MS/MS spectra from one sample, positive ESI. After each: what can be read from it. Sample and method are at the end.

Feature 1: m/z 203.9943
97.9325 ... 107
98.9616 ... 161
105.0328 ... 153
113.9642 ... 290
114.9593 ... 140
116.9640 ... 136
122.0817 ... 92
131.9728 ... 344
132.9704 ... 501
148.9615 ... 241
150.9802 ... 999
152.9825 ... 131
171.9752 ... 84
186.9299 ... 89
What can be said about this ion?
Reads as inorganic or metal-containing ion. (p = 0.65). It comes off at 12.5 min.

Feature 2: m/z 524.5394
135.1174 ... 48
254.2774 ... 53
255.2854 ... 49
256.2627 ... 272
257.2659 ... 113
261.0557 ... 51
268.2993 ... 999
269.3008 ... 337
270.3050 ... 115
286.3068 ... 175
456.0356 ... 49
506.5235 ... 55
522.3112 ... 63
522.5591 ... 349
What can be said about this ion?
Ion C34H70NO2+, likely [M+H]+ of C34H69NO2; structure open. This scan alone may not settle the call. (p = 0.86). It comes off at 11.2 min.
Candidates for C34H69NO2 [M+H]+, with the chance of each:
0.23 N-[(2S,3R)-3-hydroxyoctadecan-2-yl]hexadecanamide, CCCCCCCCCCCCCCCC(=O)NC(C)C(O)CCCCCCCCCCCCCCC
0.77 none of these
Assigned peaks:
256.2627 C16H34NO+
268.2993 C18H38N+

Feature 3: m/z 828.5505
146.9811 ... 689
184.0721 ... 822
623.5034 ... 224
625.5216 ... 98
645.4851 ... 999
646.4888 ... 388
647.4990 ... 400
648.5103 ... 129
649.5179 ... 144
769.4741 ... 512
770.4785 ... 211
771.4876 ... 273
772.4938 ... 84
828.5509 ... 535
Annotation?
Tentatively the lipid PC 38:6 (C46H80NO8P, [M+Na]+). (p = 0.65). It comes off at 12.2 min.
Assigned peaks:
146.9811 C2H5NaO4P+
769.4741 C43H71NaO8P+ loss of C3H9N
771.4876 C43H73NaO8P+ loss of C3H7N
828.5509 precursor

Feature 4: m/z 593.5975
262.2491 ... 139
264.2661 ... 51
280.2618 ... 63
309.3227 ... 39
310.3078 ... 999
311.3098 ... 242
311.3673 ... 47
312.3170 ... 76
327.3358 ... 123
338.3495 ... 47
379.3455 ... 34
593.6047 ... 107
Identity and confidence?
[M+H]+ of C38H76N2O2; probably CCCCCCCCCCCCCCCCCC(=O)NCCNC(=O)CCCCCCCCCCCCCCCCC or a near isomer. Class: Fatty Acyls. (p = 0.73). It comes off at 11.1 min.
Candidates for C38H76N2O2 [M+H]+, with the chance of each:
0.73 CCCCCCCCCCCCCCCCCC(=O)NCCNC(=O)CCCCCCCCCCCCCCCCC
0.27 none of these
Assigned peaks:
264.2661 C18H34N+
280.2618 C18H34NO+
310.3078 C20H40NO+
311.3673 C22H47+
327.3358 C20H43N2O+

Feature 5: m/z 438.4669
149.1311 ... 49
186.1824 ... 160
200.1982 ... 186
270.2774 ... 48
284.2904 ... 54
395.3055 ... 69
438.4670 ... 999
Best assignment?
Best ion formula, uncertain: C29H60NO+. It comes off at 10.8 min.

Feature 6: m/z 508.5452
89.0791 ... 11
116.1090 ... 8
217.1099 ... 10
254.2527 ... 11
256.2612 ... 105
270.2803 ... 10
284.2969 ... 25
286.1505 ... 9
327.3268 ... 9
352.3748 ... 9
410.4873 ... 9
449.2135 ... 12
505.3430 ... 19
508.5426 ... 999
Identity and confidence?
Ion C34H70NO+, likely [M+H]+ of C34H69NO; structure open. (p = 0.72). It comes off at 10.6 min.
Candidates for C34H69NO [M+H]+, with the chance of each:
0.30 N-octadecylhexadecanamide, CCCCCCCCCCCCCCCCCCNC(=O)CCCCCCCCCCCCCCC
0.06 N-hexadecyloctadecanamide, CCCCCCCCCCCCCCCCCC(=O)NCCCCCCCCCCCCCCCC
0.64 none of these
Assigned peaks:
256.2612 C16H34NO+
508.5426 precursor

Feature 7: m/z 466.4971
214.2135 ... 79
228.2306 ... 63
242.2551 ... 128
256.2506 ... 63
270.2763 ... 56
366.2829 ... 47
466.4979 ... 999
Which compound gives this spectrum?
Best ion formula, uncertain: C31H64NO+. This scan alone may not settle the call. It comes off at 11.5 min.

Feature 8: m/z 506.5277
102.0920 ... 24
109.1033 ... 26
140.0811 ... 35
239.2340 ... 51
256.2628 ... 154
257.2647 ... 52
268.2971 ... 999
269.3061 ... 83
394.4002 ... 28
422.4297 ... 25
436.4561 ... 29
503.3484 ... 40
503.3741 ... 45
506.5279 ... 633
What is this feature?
Ion formula C34H68NO+; adduct and structure open. This scan alone may not settle the call. Much of the strong signal is not assigned to this ion. It comes off at 11.9 min.

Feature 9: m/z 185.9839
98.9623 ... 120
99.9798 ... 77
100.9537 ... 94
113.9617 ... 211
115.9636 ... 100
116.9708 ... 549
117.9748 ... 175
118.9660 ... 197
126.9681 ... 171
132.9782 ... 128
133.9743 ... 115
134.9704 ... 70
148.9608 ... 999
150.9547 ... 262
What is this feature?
Reads as inorganic or metal-containing ion. (p = 0.80). It comes off at 12.4 min.

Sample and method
Source: Mus musculus
Acquired on: impact
Sample metadata: method: C18 RP-UHPLC, Bruker Maxis Impact, positive ESI; material: caecum tissue; extract: methanol-water (1:1); health: colorectal cancer
Project: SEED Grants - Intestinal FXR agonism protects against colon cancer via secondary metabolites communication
